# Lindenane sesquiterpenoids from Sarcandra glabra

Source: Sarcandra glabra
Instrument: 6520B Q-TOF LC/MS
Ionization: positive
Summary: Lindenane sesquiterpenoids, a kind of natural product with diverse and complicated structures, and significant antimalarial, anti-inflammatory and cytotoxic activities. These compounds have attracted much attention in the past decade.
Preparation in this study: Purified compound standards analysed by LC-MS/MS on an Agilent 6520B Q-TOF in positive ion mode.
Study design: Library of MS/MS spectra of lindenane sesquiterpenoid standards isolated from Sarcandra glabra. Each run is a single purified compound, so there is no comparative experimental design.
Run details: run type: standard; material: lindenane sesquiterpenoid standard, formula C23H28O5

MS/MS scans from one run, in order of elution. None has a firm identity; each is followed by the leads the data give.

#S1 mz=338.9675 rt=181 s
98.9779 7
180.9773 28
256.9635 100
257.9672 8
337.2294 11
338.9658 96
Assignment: Reads as inorganic or metal-containing ion.

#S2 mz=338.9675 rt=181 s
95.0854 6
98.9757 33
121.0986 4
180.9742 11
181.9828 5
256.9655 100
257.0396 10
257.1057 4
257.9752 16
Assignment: Reads as inorganic or metal-containing ion. This scan alone may not settle the call.

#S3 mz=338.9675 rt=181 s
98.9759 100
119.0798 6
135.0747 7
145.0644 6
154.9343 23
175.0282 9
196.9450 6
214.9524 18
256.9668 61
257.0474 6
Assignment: Reads as inorganic or metal-containing ion. This scan alone may not settle the call.

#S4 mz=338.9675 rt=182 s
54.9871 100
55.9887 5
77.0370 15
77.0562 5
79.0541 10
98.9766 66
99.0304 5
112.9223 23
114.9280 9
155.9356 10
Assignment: Reads as inorganic or metal-containing ion. This scan alone may not settle the call.

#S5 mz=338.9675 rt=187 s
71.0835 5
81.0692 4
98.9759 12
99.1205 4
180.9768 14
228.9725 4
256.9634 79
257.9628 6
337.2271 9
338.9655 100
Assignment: Reads as inorganic or metal-containing ion.

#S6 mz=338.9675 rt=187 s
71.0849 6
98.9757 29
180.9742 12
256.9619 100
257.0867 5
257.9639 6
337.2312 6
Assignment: Reads as inorganic or metal-containing ion.

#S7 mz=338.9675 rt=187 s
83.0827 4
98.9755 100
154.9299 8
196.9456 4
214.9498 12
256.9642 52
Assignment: Reads as inorganic or metal-containing ion.

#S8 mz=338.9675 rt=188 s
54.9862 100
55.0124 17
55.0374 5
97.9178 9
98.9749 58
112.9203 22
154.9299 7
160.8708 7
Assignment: Reads as inorganic or metal-containing ion. This scan alone may not settle the call.

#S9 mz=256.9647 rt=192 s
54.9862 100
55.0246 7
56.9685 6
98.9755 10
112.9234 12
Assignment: Reads as inorganic or metal-containing ion.

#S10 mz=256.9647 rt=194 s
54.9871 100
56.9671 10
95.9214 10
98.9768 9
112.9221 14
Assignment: Reads as inorganic or metal-containing ion.

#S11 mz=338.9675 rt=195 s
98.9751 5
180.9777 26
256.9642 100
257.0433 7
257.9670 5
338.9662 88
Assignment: Reads as inorganic or metal-containing ion.

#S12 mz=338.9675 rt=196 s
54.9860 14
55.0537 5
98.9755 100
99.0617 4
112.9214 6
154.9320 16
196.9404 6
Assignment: Reads as inorganic or metal-containing ion.

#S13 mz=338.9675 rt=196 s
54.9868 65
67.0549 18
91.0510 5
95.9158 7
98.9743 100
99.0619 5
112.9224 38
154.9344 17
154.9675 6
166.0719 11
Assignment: Reads as inorganic or metal-containing ion. This scan alone may not settle the call.

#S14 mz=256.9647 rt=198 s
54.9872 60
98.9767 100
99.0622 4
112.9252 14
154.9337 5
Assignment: Reads as inorganic or metal-containing ion.

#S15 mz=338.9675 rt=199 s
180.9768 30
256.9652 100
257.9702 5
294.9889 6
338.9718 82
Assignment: Reads as inorganic or metal-containing ion.

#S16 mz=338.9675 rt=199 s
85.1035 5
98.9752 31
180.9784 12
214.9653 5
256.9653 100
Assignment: Reads as inorganic or metal-containing ion. This scan alone may not settle the call.

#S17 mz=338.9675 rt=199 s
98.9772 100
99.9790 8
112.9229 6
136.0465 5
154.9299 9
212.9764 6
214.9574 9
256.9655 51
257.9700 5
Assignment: Reads as inorganic or metal-containing ion. This scan alone may not settle the call.

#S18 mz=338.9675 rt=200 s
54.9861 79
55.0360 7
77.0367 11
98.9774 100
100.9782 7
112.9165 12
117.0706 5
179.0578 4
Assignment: Reads as inorganic or metal-containing ion. This scan alone may not settle the call.

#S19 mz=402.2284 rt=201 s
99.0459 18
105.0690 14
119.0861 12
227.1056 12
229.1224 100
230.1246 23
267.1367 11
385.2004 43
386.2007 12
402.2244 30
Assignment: Neutral losses: NH3 to 385.2004. By mass alone: 119.0861 C9H11+.

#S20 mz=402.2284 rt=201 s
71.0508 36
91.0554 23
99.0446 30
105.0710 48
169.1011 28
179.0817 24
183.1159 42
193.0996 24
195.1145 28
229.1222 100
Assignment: By mass alone: 169.1011 C13H13+, 105.0710 C8H9+, 99.0446 C5H7O2+, 91.0554 C7H7+. Often a marker: 91.0554 (benzyl or tropylium); isomers are possible.

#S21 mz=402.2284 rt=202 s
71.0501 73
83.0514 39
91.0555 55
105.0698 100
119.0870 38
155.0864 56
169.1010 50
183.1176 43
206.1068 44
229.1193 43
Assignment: By mass alone: 169.1010 C13H13+, 155.0864 C12H11+, 105.0698 C8H9+, 71.0501 C4H7O+.

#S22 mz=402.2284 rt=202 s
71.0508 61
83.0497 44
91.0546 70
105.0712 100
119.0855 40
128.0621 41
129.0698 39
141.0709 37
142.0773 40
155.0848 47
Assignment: By mass alone: 141.0709 C11H9+, 129.0698 C10H9+, 119.0855 C9H11+, 91.0546 C7H7+, 83.0497 C5H7O+. Often a marker: 91.0546 (benzyl or tropylium); isomers are possible.

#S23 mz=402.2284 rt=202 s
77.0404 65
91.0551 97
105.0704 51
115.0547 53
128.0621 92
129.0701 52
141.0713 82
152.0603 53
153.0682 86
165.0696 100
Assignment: By mass alone: 129.0701 C10H9+, 115.0547 C9H7+, 105.0704 C8H9+, 91.0551 C7H7+. Often a marker: 91.0551 (benzyl or tropylium); isomers are possible.

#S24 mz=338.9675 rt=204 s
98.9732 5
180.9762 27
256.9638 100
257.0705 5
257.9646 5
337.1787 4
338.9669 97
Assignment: Reads as inorganic or metal-containing ion.

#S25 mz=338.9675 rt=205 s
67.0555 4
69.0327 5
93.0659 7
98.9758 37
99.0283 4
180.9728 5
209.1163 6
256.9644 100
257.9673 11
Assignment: Reads as inorganic or metal-containing ion. This scan alone may not settle the call.

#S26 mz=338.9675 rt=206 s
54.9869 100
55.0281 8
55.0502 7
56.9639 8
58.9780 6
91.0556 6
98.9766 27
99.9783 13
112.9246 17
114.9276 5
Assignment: Reads as inorganic or metal-containing ion. This scan alone may not settle the call.

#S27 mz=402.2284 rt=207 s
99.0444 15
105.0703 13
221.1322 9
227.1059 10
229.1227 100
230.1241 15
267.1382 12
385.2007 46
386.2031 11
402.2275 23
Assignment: Ranked ion formulas (unconfirmed): C23H32NO5+ (score 0.47, explains 78%); C18H37NNaO5S+ (score 0.08, explains 86%). Neutral losses: NH3 to 385.2007. By mass alone: 105.0703 C8H9+.

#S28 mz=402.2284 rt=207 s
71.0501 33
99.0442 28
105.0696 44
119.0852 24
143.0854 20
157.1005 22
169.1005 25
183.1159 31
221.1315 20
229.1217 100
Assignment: Ranked ion formulas (unconfirmed): C23H32NO5+ (score 0.49, explains 96%). By mass alone: 143.0854 C11H11+, 119.0852 C9H11+, 105.0696 C8H9+, 71.0501 C4H7O+.

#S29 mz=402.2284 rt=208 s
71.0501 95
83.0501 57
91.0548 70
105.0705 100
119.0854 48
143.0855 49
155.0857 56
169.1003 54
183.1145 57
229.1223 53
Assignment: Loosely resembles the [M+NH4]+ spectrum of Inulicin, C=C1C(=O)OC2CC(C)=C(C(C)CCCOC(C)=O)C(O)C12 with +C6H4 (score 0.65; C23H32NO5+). By mass alone: 155.0857 C12H11+, 143.0855 C11H11+, 119.0854 C9H11+, 105.0705 C8H9+, 91.0548 C7H7+, 83.0501 C5H7O+, 71.0501 C4H7O+. Often a marker: 91.0548 (benzyl or tropylium); isomers are possible.

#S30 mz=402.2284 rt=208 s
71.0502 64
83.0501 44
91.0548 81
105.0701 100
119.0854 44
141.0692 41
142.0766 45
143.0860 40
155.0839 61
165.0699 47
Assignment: Ion formula probably C23H32NO5+. Another ion of the same compound would help confirm this.
Assigned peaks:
- 165.0699 = C13H9+
- 143.0860 = C11H11+
- 142.0766 = C11H10+•
- 141.0692 = C11H9+
- 119.0854 = C9H11+
- 105.0701 = C8H9+
- 91.0548 = C7H7+
- 83.0501 = C5H7O+
- 71.0502 = C4H7O+

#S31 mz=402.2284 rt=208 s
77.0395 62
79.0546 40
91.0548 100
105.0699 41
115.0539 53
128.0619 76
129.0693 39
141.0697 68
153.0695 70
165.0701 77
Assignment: Ranked ion formulas (unconfirmed): C23H32NO5+ (score 0.35, explains 92%). By mass alone: 141.0697 C11H9+, 129.0693 C10H9+, 115.0539 C9H7+, 105.0699 C8H9+, 91.0548 C7H7+, 79.0546 C6H7+, 77.0395 C6H5+. Often a marker: 91.0548 (benzyl or tropylium); isomers are possible.

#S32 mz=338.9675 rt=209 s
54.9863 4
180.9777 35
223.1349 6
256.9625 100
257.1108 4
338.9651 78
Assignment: Reads as inorganic or metal-containing ion.

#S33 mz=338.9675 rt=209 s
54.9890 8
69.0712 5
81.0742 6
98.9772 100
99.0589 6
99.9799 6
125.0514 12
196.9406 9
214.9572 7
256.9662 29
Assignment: Reads as inorganic or metal-containing ion. This scan alone may not settle the call.

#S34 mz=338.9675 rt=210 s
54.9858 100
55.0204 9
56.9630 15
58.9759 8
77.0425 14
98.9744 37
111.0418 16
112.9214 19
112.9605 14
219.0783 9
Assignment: Reads as inorganic or metal-containing ion. This scan alone may not settle the call.
